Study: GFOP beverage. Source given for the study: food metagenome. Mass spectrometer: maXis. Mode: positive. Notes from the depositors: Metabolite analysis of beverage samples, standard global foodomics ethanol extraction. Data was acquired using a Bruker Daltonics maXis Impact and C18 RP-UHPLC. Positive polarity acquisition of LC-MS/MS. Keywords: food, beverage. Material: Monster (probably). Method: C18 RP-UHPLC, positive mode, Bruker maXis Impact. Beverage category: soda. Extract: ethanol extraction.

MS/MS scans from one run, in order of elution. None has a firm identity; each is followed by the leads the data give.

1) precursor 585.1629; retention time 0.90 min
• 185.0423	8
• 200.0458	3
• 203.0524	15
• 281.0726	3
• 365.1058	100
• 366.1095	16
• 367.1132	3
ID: Likely formula C20H34O18 ([M+Na]+, ion C20H34NaO18+). Confidence 0.82.
Possible structures for C20H34O18 [M+Na]+ (probability): O=C(O)C1(OC2C(O)C(CO)OC(OC3C(CO)OC(O)C(O)C3O)C2O)CC(O)C(O)C(C(O)CO)O1 (in silico), p=13% | CC(=O)OC1(OC2C(CO)OC(OC3C(CO)OC(O)C(O)C3O)C(O)C2O)OC(CO)C(O)C(O)C1O, p=3% | something else, p=84%
Peak formulas, by exact mass: 185.0423 = C6H10NaO5+ | 203.0524 = C6H12NaO6+

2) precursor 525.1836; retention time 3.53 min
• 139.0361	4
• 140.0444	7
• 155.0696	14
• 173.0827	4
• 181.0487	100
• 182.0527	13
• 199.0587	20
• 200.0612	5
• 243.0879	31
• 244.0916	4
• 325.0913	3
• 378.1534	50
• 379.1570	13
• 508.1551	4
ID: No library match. Formula: undetermined.

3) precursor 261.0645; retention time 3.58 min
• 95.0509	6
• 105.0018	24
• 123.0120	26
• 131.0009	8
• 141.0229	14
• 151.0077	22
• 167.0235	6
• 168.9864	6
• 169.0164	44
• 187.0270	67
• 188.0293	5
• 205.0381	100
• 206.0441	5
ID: Probably not a sample metabolite as such: calcium adduct ion, CaC9H17O6+. Confidence 0.76.

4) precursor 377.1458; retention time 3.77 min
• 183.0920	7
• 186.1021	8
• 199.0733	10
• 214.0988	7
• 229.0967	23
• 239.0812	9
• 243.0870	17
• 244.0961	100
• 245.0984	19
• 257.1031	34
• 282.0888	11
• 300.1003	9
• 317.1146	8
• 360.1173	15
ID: Likely Riboflavin, Cc1cc2nc3c(=O)[nH]c(=O)nc-3n(CC(O)C(O)C(O)CO)c2cc1C (C17H20N4O6, [M+H]+). Likely class: Pteridines and derivatives. Confidence 0.77.
Possible structures for C17H20N4O6 [M+H]+ (probability): Riboflavin, Cc1cc2nc3c(=O)[nH]c(=O)nc-3n(CC(O)C(O)C(O)CO)c2cc1C, p=77% | something else, p=23%
Peak formulas, by exact mass: 183.0920 = C12H11N2+ | 186.1021 = C11H12N3+ | 229.0967 = C13H13N2O2+ | 239.0812 = C14H11N2O2+ | 243.0870 = C12H11N4O2+ from *n1c2nc(=O)[nH]c(=O)c-2nc2cc(C)c(C)cc21 | 244.0961 = C14H14NO3+ | 257.1031 = C13H13N4O2+ from *Cn1c2nc(=O)[nH]c(=O)c-2nc2cc(C)c(C)cc21 | 360.1173 = C17H18N3O6+ (loss of NH3)

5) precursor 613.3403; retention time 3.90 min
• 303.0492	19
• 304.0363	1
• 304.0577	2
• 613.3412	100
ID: The ion is C26H54NaO14+. This ion alone may not settle the call.

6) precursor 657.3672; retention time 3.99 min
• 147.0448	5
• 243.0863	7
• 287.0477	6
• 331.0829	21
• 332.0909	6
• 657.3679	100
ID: The ion is C28H58NaO15+. This ion alone may not settle the call.

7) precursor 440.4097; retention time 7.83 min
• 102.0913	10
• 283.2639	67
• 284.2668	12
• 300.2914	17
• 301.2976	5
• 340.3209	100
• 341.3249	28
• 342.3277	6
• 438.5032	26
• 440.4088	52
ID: Likely formula C27H53NO3 ([M+H]+, ion C27H54NO3+).

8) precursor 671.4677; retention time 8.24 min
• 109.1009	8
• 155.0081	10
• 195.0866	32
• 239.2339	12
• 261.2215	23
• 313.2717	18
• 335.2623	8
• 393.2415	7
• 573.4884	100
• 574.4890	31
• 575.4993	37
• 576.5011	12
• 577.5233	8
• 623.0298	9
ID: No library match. Formula: undetermined. Precursor loses H3PO4 to 573.4884. Small ions: 109.1009 C8H13+.

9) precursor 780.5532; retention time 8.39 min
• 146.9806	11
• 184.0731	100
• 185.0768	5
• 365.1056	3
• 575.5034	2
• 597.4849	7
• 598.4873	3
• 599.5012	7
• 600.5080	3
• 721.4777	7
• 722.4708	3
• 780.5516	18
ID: Best ion formula, uncertain: C42H80NNaO8P+. Likely class: Glycerophospholipids. Confidence 0.62.
Peak formulas, by exact mass: 146.9806 = C2H5NaO4P+ | 721.4777 = C39H71NaO8P+ (loss of C3H9N) | 780.5516 = C42H80NNaO8P+ (precursor)

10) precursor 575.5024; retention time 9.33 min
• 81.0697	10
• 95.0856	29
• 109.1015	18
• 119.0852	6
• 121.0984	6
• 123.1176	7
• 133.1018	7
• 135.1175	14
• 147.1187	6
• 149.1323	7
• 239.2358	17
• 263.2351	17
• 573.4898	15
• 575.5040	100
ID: Best ion formula, uncertain: C37H67O4+. The call may need more than this one scan. Confidence 0.69.
Peak formulas, by exact mass: 81.0697 = C6H9+ | 95.0856 = C7H11+ | 109.1015 = C8H13+ | 119.0852 = C9H11+ | 123.1176 = C9H15+ | 133.1018 = C10H13+ | 135.1175 = C10H15+ | 149.1323 = C11H17+ | 239.2358 = C16H31O+ | 575.5040 = C37H67O4+ (precursor)

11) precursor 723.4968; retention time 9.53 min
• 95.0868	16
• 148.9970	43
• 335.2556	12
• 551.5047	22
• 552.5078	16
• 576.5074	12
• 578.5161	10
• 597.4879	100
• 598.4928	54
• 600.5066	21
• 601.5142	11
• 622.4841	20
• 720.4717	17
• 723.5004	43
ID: Likely formula C41H71O8P ([M+H]+, ion C41H72O8P+). Likely class: Glycerophospholipids. Confidence 0.77.
Possible structures for C41H71O8P [M+H]+ (probability): CCC=CCC=CCC=CCCCCCCCC(=O)OC(COC(=O)CCCCCCCC=CCC=CCCCCC)COP(=O)(O)OCC, p=14% | CCC=CCC=CCC=CCC=CCCCCCCCCC(=O)OC(COC(=O)CCCCCCCC=CCCCC)COP(=O)(O)OCC, p=10% | CCC=CCC=CCC=CCCCCCC(=O)OC(COC(=O)CCCCCCCCCC=CCC=CCCCCC)COP(=O)(O)OCC, p=9% | CCC=CCC=CCC=CCCCCCCCCCC(=O)OC(COC(=O)CCCCCCCC=CCC=CCCC)COP(=O)(O)OCC, p=8% | CCC=CCC=CCC=CCC=CCC=CCCCC(=O)OC(COC(=O)CCCCCCCCCCCCCCC)COP(=O)(O)OCC, p=6% | something else, p=53%
Peak formulas, by exact mass: 551.5047 = C35H67O4+ | 597.4879 = C39H65O4+ | 598.4928 = C39H66O4+• | 723.5004 = C41H72O8P+ (precursor)

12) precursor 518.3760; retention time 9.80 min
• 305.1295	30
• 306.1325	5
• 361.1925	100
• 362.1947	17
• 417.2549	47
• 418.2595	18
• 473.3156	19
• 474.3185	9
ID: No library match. Ranked ion formulas (unconfirmed): C31H53NO3P+ (score 0.11, explains 66%).

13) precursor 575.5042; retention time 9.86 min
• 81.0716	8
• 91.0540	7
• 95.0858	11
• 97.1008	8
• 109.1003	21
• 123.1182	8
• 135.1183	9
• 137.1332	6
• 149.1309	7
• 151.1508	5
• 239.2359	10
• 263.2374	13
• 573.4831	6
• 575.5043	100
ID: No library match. Ranked ion formulas (unconfirmed): C37H67O4+ (score 0.68, explains 49%). The first would be C37H66O4 as [M+H]+. If C37H67O4+: main product ions: 263.2374 C18H31O+, 239.2359 C16H31O+, 137.1332 C10H17+, 109.1003 C8H13+, 97.1008 C7H13+, 95.0858 C7H11+, 91.0540 C7H7+.

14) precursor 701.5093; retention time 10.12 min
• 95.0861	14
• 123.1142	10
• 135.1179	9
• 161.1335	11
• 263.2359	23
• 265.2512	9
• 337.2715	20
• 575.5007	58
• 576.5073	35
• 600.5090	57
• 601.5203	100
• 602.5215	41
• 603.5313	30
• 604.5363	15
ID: Tentatively CCCCCC=CCC=CCCCCCCCC(=O)OCC(COP(=O)(O)OCC)OC(=O)CCCCCCCCCCCCCCC or a related isomer (C39H73O8P, [M+H]+). Likely class: Glycerophospholipids. Confidence 0.52.
Possible structures for C39H73O8P [M+H]+ (probability): 1-palmitoyl-2-linoleoyl-glycero-3-phosphoethanol, CCCCCC=CCC=CCCCCCCCC(=O)OC(COC(=O)CCCCCCCCCCCCCCC)COP(=O)(O)OCC, p=30% | CCCCCC=CCC=CCCCCCCCC(=O)OCC(COP(=O)(O)OCC)OC(=O)CCCCCCCCCCCCCCC, p=14% | CCCCCC=CCC=CCCCCCCCCCC(=O)OC(COC(=O)CCCCCCCCCCCCC)COP(=O)(O)OCC, p=4% | CCCCCCCC=CCCCCCCCC(=O)OCC(COP(=O)(O)OCC)OC(=O)CCCCCCCC=CCCCCCCC, p=3% | something else, p=49%
Peak formulas, by exact mass: 95.0861 = C7H11+ | 263.2359 = C18H31O+ | 265.2512 = C18H33O+ | 575.5007 = C37H67O4+ | 600.5090 = C39H68O4+• | 601.5203 = C39H69O4+ (loss of H5O4P) | 603.5313 = C39H71O4+ (loss of H3PO4)

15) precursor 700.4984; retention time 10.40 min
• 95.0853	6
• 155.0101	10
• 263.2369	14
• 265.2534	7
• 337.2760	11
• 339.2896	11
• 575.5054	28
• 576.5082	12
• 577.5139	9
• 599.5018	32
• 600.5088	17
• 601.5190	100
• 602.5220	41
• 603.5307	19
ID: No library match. Formula: undetermined. Small ions: 95.0853 C7H11+.

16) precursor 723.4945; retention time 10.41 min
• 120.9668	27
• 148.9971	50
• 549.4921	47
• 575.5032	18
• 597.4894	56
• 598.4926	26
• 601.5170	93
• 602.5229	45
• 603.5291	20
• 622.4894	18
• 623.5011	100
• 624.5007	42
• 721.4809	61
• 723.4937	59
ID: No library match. Formula: undetermined.

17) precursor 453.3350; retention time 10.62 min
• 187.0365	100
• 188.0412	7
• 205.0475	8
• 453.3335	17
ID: Best ion formula, uncertain: C28H46NaO3+. Confidence 0.58.
Possible structures for C28H46O3 [M+Na]+ (probability): Cc1c(O)cc2c(c1C=O)OC(C)(CCCC(C)CCCC(C)CCCC(C)C)CC2, p=11% | Cc1cc(O)c(C=O)c2c1OC(C)(CCCC(C)CCCC(C)CCCC(C)C)CC2, p=10% | CC(=O)c1c(O)ccc2c1OC(C)(CCCC(C)CCCC(C)CCCC(C)C)CC2, p=6% | CC(=O)c1cc2c(cc1O)OC(C)(CCCC(C)CCCC(C)CCCC(C)C)CC2, p=4% | something else, p=69%
Peak formulas, by exact mass: 187.0365 = C9H8NaO3+ | 453.3335 = C28H46NaO3+ (precursor)

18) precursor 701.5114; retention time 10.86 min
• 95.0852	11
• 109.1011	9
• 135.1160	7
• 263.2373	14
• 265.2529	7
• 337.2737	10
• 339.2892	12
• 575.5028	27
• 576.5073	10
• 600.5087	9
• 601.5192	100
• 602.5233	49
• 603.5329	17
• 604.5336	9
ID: Tentatively CCCCCC=CCC=CCCCCCCCC(=O)OCC(COP(=O)(O)OCC)OC(=O)CCCCCCCCCCCCCCC or a related isomer (C39H73O8P, [M+H]+). Likely class: Glycerophospholipids. Confidence 0.52.
Possible structures for C39H73O8P [M+H]+ (probability): 1-palmitoyl-2-linoleoyl-glycero-3-phosphoethanol, CCCCCC=CCC=CCCCCCCCC(=O)OC(COC(=O)CCCCCCCCCCCCCCC)COP(=O)(O)OCC, p=30% | CCCCCC=CCC=CCCCCCCCC(=O)OCC(COP(=O)(O)OCC)OC(=O)CCCCCCCCCCCCCCC, p=14% | CCCCCC=CCC=CCCCCCCCCCC(=O)OC(COC(=O)CCCCCCCCCCCCC)COP(=O)(O)OCC, p=4% | CCCCCCCC=CCCCCCCCC(=O)OCC(COP(=O)(O)OCC)OC(=O)CCCCCCCC=CCCCCCCC, p=3% | something else, p=49%
Peak formulas, by exact mass: 95.0852 = C7H11+ | 109.1011 = C8H13+ | 135.1160 = C10H15+ | 263.2373 = C18H31O+ | 265.2529 = C18H33O+ | 337.2737 = C21H37O3+ | 339.2892 = C21H39O3+ | 575.5028 = C37H67O4+ | 601.5192 = C39H69O4+ (loss of H5O4P) | 603.5329 = C39H71O4+ (loss of H3PO4)

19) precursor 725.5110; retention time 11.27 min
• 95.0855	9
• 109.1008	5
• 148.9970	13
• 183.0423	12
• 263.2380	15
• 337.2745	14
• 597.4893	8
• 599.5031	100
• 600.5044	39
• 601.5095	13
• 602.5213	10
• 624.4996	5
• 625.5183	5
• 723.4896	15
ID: Likely formula C41H73O8P ([M+H]+, ion C41H74O8P+). Confidence 0.97.
Possible structures for C41H73O8P [M+H]+ (probability): CCCCCC=CCC=CCCCCCCCC(=O)OCC(COP(=O)(O)OCC)OC(=O)CCCCCCCC=CCC=CCCCCC, p=30% | CCC=CCC=CCC=CCCCCCCCCCC(=O)OC(COC(=O)CCCCCCCC=CCCCCCC)COP(=O)(O)OCC, p=9% | something else, p=61%
Peak formulas, by exact mass: 95.0855 = C7H11+ | 109.1008 = C8H13+ | 183.0423 = C5H12O5P+ | 337.2745 = C21H37O3+ | 599.5031 = C39H67O4+ | 625.5183 = C41H69O4+ (loss of H5O4P)

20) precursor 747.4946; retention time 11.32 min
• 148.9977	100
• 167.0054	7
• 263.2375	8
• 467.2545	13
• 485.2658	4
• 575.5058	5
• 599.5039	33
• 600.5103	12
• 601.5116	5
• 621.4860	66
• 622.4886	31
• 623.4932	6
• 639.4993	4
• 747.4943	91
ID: Tentatively CCCCCC=CCC=CCCCCCCCC(=O)OCC(COP(=O)(O)OCC)OC(=O)CCCCCCCC=CCC=CCCCCC or a related isomer (C41H73O8P, [M+Na]+). Likely class: Glycerophospholipids. Confidence 0.52.
Possible structures for C41H73O8P [M+Na]+ (probability): CCCCCC=CCC=CCCCCCCCC(=O)OCC(COP(=O)(O)OCC)OC(=O)CCCCCCCC=CCC=CCCCCC, p=52% | CCCC=CCC=CCCCCCCCC(=O)OCC(COP(=O)(O)OCC)OC(=O)CCCCCCCCCC=CCC=CCCCCC, p=7% | CCCCC=CCC=CCCCCCCCC(=O)OCC(COP(=O)(O)OCC)OC(=O)CCCCCCCC=CCC=CCCCCCC, p=3% | something else, p=38%
Peak formulas, by exact mass: 148.9977 = C2H7NaO4P+ | 263.2375 = C18H31O+ | 467.2545 = C25H40O6P+ | 599.5039 = C39H67O4+ | 747.4943 = C41H73NaO8P+ (precursor)

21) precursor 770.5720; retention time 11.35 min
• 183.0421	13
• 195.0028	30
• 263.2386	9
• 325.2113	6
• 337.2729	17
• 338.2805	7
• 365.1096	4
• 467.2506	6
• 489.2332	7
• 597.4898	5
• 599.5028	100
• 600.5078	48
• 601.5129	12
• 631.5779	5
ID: Best ion formula, uncertain: C43H81NO8P+. Confidence 0.77.
Peak formulas, by exact mass: 183.0421 = C5H12O5P+ | 337.2729 = C21H37O3+ | 338.2805 = C17H41NO3P+ | 599.5028 = C39H67O4+

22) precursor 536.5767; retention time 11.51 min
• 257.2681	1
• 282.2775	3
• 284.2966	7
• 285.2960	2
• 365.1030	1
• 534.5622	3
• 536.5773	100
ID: Best ion formula, uncertain: C36H74NO+.

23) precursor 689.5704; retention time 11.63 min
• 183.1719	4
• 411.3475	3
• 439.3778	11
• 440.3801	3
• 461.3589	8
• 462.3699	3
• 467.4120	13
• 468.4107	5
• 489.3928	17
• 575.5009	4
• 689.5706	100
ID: The ion is C41H78NaO6+.
